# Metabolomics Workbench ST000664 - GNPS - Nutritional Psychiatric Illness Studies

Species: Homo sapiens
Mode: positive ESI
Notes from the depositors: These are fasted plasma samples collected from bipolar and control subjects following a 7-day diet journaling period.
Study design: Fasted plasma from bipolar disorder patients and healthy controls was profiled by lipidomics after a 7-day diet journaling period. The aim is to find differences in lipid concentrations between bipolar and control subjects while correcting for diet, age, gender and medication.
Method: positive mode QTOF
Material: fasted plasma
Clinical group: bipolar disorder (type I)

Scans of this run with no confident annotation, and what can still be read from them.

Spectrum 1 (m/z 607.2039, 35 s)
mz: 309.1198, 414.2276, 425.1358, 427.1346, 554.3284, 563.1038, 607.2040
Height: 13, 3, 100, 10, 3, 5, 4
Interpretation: Candidate ion formulas, none certain: C26H41O12P2+ (84% of fragment height).

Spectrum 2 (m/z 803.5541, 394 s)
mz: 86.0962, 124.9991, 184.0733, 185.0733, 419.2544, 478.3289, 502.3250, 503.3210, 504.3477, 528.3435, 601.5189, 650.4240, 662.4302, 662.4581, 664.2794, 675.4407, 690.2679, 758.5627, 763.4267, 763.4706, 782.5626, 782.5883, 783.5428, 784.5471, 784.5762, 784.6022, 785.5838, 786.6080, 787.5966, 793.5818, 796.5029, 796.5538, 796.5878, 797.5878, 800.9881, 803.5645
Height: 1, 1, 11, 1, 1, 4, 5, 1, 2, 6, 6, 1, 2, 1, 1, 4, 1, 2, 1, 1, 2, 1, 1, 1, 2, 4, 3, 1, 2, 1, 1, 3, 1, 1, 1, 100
label: C5H12N+, -, C5H15NO4P+, -, -, C24H49NO6P+, -, -, C26H51NO6P+, C28H51NO6P+, -, -, C33H63N2O9P+•, -, -, C39H64O7P+, -, -, -, -, -, -, -, -, -, -, -, -, -, -, -, -, -, -, -, precursor
Interpretation: A weak lead: PC 34:4;O2, C42H76NO10P, [M+NH4]+. (p = 0.56)

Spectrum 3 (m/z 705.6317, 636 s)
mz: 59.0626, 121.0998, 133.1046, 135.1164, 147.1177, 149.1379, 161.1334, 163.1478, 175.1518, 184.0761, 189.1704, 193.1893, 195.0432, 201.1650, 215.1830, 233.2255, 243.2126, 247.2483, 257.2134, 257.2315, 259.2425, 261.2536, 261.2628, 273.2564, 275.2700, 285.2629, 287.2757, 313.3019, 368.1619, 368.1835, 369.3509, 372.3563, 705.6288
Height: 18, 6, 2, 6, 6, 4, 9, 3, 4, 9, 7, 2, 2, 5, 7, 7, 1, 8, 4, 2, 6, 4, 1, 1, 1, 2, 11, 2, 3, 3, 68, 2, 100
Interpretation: By mass alone: 161.1334 C12H17+, 147.1177 C11H15+.

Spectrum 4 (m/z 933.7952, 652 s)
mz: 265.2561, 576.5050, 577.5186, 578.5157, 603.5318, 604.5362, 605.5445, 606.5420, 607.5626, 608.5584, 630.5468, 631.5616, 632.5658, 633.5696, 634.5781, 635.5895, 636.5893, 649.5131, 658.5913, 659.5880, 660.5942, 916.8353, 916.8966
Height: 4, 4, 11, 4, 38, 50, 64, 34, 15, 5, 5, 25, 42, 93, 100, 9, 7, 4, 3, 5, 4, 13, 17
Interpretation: Best ion formula, uncertain: C61H105O6+.

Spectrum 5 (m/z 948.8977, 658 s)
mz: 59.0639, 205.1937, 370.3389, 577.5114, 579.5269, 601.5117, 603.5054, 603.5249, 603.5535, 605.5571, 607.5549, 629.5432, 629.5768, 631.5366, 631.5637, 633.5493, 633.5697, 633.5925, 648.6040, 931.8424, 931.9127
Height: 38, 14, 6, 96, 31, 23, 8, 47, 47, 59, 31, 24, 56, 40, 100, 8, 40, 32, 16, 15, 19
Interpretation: Ion formula C60H118NO6+; adduct and structure open.

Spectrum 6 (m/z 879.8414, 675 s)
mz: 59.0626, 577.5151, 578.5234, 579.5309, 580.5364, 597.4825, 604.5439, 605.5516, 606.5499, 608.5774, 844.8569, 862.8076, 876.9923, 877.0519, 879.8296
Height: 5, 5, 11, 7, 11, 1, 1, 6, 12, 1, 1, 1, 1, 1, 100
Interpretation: Best ion formula, uncertain: C55H111N2O5+. Another ion of the same compound would help confirm this.

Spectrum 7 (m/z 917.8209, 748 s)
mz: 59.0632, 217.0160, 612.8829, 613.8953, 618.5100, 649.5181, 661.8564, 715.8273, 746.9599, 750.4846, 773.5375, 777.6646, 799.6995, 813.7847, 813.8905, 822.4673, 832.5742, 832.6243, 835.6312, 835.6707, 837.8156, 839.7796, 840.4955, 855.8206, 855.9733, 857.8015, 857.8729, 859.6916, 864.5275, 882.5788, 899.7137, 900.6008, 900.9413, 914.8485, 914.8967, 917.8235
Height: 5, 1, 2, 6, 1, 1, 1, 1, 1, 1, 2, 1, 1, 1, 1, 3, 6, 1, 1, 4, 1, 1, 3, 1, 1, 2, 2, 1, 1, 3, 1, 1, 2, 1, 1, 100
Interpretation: Mass differences fit C2H4O2 to 857.8015, C6H6 to 839.7796.
